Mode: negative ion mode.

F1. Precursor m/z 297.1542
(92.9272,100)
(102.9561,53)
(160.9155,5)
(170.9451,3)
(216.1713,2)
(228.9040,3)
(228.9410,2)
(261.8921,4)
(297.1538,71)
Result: Likely inorganic or metal-containing ion. Confidence 0.80. The spectrum may be mixed. RT = 21.0 min CE 25.

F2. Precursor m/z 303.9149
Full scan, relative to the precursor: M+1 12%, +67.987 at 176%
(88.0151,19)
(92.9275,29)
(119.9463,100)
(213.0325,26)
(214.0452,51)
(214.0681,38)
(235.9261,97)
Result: Likely inorganic or metal-containing ion. Confidence 0.80. RT = 21.0 min CE 25.

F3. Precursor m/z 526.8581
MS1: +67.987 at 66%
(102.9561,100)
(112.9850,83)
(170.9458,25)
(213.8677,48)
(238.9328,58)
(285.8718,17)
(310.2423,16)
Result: Likely inorganic or metal-containing ion. Confidence 0.80. RT = 21.0 min CE 25.

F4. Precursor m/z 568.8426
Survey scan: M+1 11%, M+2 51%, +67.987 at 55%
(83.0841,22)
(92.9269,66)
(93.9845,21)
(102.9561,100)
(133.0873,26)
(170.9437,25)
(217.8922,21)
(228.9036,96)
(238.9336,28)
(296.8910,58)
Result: Likely inorganic or metal-containing ion. Confidence 0.80. RT = 21.0 min CE 25.

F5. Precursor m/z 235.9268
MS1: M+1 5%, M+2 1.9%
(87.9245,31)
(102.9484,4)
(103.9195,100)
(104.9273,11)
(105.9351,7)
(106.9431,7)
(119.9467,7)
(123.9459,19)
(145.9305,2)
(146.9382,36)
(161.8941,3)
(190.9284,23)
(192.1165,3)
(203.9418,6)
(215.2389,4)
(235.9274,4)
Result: Likely inorganic or metal-containing ion. Confidence 0.80. RT = 21.0 min CE 25.

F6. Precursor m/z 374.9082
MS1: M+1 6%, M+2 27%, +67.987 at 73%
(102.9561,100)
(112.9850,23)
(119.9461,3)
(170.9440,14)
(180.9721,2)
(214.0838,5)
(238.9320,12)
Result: Probably not a sample metabolite as such: salt cluster ion, C5H5O10ClNa5-. Confidence 0.97. RT = 21.0 min CE 25.

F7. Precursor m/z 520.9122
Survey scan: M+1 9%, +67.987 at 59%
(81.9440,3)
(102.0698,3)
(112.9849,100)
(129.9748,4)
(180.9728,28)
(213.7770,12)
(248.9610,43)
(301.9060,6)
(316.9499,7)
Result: Likely inorganic or metal-containing ion. Confidence 0.80. RT = 21.0 min CE 25.

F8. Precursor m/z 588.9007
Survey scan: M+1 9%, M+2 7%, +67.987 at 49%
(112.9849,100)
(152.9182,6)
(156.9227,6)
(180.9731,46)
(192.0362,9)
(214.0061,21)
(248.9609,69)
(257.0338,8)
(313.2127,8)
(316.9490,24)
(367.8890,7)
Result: Likely inorganic or metal-containing ion. Confidence 0.80. RT = 21.0 min CE 25.

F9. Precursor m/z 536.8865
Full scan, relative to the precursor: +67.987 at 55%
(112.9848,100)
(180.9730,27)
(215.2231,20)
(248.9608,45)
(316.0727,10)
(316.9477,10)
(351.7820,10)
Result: Likely inorganic or metal-containing ion. Confidence 0.80. RT = 21.0 min CE 25.

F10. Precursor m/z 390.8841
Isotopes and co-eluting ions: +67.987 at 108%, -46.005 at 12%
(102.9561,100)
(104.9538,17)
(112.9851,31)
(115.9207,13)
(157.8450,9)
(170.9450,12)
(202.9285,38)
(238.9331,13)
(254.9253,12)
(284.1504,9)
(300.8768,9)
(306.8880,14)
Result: Likely inorganic or metal-containing ion. Confidence 0.80. RT = 21.0 min CE 25.

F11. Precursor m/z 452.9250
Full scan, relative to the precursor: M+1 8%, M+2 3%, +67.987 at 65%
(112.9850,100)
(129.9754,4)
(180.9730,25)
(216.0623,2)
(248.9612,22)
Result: Likely inorganic or metal-containing ion. Confidence 0.80. RT = 21.0 min CE 25.

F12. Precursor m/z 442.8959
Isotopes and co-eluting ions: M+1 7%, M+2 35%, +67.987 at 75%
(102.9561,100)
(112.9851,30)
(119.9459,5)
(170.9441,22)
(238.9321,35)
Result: Likely inorganic or metal-containing ion. Confidence 0.80. RT = 21.0 min CE 25.

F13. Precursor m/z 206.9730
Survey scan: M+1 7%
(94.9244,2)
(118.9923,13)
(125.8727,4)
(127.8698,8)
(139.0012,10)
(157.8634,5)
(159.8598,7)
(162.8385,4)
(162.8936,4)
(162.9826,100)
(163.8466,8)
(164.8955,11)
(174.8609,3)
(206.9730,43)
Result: Likely inorganic or metal-containing ion. Confidence 0.80. RT = 21.0 min CE 25.

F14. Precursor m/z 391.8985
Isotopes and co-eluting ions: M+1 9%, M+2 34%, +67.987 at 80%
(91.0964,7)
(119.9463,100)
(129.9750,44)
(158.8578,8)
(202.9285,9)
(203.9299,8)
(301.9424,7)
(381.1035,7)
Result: Likely inorganic or metal-containing ion. Confidence 0.80. RT = 21.1 min CE 25.

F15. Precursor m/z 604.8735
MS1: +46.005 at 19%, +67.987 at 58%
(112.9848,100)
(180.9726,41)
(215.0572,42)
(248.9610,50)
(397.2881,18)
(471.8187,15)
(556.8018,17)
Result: Likely inorganic or metal-containing ion. Confidence 0.80. RT = 21.1 min CE 25.

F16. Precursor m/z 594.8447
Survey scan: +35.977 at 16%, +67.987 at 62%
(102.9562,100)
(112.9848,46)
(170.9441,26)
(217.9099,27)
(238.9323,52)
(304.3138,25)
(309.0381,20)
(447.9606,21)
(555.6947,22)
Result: Likely inorganic or metal-containing ion. Confidence 0.80. RT = 21.1 min CE 25.

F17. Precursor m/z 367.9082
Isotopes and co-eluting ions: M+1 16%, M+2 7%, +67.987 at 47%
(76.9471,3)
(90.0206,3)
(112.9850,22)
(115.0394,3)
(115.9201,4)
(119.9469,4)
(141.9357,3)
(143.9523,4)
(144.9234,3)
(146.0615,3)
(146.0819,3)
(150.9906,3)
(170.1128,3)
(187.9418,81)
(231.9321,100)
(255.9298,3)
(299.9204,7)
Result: Likely inorganic or metal-containing ion. Confidence 0.80. RT = 21.1 min CE 25.

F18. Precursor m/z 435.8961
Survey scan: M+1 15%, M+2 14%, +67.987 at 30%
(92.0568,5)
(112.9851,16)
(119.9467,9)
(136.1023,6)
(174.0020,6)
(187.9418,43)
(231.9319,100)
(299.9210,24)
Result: Likely inorganic or metal-containing ion. Confidence 0.80. RT = 21.1 min CE 25.

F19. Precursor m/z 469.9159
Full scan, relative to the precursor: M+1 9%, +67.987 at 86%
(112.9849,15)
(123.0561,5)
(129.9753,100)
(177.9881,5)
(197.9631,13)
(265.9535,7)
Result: Probably not a sample metabolite as such: salt cluster ion, C6H6NO15Na6-. Confidence 0.76. RT = 21.1 min CE 25.

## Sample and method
Sample origin: Homo sapiens
Acquired on: ABI Sciex 6600 TripleTOF
Strain: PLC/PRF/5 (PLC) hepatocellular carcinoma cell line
Material: Cultured cells
Genotype: wild type
This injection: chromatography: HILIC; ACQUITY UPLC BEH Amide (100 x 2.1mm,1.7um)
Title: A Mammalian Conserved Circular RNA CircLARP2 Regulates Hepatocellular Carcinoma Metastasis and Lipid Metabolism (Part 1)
